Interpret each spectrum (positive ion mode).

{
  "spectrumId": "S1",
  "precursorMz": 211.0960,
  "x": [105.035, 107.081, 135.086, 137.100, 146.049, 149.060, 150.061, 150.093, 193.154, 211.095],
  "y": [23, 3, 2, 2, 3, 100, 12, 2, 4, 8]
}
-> Likely 2-(2-Hydroxyethoxy)ethyl benzoate, O=C(OCCOCCO)c1ccccc1 (C11H14O4, [M+H]+). A better scan would help confirm this. Retention time: 3.6 min.
Ranked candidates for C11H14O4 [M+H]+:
2-(2-Hydroxyethoxy)ethyl benzoate, O=C(OCCOCCO)c1ccccc1 (0.74)
something else (0.26)

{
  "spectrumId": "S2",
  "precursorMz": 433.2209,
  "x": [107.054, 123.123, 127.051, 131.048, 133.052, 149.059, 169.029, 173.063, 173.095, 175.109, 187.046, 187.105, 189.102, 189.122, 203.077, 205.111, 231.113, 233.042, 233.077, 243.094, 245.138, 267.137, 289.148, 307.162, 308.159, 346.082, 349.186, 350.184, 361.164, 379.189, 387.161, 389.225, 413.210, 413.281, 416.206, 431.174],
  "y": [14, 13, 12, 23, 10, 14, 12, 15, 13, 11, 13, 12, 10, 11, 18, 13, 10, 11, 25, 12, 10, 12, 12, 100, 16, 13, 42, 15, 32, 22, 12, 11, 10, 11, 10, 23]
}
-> Losses from the precursor: 3 H2O to 379.189. Composition C24H33O7+; not identified further. A better scan would help confirm this. Much of the strong signal is not assigned to this ion. Retention time: 3.6 min.

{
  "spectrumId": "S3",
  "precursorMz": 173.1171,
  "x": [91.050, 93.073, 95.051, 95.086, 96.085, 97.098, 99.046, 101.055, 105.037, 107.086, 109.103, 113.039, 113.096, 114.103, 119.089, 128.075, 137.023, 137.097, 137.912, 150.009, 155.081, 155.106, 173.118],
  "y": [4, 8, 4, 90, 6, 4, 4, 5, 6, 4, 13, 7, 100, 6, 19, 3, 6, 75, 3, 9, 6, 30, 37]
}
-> Losses from the precursor: H2O to 155.106, 2 H2O to 137.097, C2H4O2 to 113.096, CH2O2 + H2O to 109.103. Ion C9H17O3+, likely [M+H]+ of C9H16O3; structure open. A better scan would help confirm this. Retention time: 3.6 min.

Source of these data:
Source: Homo sapiens
Instrument: maXis
Treatment: decomposition of donor body outdoors
Extract: 80% methanol
Clinical group: deceased
Material: skin swab
Method: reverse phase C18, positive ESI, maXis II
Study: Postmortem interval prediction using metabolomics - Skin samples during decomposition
